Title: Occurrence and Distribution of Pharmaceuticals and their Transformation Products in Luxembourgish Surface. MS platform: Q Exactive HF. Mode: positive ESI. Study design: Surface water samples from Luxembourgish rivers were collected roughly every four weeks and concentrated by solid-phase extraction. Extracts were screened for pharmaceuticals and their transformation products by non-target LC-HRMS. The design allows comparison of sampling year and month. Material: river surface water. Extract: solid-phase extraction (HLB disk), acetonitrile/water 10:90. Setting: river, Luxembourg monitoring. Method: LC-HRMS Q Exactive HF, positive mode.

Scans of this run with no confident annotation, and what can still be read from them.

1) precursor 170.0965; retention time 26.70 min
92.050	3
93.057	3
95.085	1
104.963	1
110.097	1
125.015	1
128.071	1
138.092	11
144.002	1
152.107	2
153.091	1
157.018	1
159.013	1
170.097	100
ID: The ion is C12H12N+.

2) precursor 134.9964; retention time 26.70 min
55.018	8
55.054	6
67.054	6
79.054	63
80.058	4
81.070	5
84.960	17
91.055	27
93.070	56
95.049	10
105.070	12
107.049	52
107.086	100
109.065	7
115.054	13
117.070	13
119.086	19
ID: Fragments with one fitting formula: 55.018 C3H3O+. No formula scored well. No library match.

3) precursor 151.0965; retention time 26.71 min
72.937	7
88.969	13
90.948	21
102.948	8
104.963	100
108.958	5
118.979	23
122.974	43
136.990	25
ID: Likely formula C6H14O4 ([M+H]+, ion C6H15O4+). Some main peaks are unassigned, so the spectrum may be mixed.

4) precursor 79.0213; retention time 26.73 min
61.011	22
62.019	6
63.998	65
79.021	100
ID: C2H6OS, seen as [M+H]+; assigned to Dimethyl sulfoxide, C[S+](C)[O-].
Peak formulas, by exact mass: 79.021 C2H7OS+ precursor; 61.011 C2H5S+ loss of H2O
Structure candidates for C2H6OS [M+H]+, most likely first: Dimethyl sulfoxide, C[S+](C)[O-], p=90%; something else, p=10%

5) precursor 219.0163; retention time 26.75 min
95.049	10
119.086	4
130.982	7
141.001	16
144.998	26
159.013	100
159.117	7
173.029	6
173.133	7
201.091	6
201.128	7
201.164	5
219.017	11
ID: No formula scored well. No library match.

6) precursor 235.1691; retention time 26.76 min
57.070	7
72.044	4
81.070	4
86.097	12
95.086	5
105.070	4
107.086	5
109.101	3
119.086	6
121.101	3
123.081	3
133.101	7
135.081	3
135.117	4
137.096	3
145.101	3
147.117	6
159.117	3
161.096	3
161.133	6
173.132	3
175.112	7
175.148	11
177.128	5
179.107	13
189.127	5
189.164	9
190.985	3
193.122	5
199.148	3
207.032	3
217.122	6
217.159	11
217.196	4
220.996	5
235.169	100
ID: Neutral losses: H2O to 217.159, CH2O2 to 189.164, C4H8 to 179.107, C2H4O2 to 175.148. Fragments with one fitting formula: 173.132 C13H17+, 161.133 C12H17+, 159.117 C12H15+, 147.117 C11H15+, 145.101 C11H13+, 137.096 C9H13O+, 135.117 C10H15+, 135.081 C9H11O+, 133.101 C10H13+, 123.081 C8H11O+, 121.101 C9H13+, 119.086 C9H11+, 109.101 C8H13+, 107.086 C8H11+, 105.070 C8H9+, 95.086 C7H11+, 86.097 C5H12N+, 81.070 C6H9+, 57.070 C4H9+. No formula scored well. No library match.

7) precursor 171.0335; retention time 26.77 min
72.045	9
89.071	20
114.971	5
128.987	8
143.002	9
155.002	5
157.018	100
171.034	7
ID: Reads as calcium adduct ion (CaC7H10NNa+).

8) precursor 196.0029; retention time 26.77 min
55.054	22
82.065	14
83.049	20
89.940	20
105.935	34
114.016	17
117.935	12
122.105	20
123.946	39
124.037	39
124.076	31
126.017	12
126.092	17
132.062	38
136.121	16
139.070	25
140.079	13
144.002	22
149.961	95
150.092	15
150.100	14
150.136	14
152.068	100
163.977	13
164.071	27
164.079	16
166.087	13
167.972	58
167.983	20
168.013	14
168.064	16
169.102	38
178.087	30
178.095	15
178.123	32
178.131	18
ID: Reads as iron adduct ion (FeC4H12O5+). This scan alone may not settle the call.

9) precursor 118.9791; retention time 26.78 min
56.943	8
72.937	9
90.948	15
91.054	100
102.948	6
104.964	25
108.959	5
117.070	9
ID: Neutral losses: C2H4 to 90.948. No formula scored well. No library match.

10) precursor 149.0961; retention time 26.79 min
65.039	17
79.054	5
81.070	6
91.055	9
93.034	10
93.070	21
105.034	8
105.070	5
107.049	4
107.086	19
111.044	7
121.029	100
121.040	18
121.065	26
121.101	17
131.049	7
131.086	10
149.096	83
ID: The ion is C10H13O+.

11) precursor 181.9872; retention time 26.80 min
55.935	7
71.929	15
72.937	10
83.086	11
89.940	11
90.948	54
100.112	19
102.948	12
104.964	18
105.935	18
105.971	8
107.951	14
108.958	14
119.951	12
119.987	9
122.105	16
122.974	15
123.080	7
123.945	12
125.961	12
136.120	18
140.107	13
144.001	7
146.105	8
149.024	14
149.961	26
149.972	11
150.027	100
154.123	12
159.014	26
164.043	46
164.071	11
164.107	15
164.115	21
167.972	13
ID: Reads as iron adduct ion (FeC3H10O5+).

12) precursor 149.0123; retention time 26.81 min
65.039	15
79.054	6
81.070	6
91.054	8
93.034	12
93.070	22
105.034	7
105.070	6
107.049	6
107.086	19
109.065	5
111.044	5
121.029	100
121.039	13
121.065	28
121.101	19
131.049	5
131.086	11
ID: No formula scored well. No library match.

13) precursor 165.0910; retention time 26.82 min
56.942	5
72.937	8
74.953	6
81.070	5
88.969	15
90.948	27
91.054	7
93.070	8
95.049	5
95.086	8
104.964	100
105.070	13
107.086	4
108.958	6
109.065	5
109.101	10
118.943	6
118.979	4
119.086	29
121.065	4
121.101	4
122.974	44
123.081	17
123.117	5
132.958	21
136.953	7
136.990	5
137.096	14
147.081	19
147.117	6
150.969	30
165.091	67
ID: Tentative composition C10H13O2+.

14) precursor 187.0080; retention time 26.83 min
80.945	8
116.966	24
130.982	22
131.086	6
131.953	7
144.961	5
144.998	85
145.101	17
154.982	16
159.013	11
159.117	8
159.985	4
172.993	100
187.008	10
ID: Neutral losses: CO to 159.013, CH4O to 154.982, C2H2O to 144.998. No formula scored well. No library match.

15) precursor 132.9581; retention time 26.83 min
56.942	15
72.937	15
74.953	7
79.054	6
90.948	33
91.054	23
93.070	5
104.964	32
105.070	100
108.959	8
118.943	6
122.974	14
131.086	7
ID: Likely inorganic or metal-containing ion.

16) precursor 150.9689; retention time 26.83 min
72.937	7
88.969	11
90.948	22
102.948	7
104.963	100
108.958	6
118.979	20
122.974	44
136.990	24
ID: Likely inorganic or metal-containing ion.
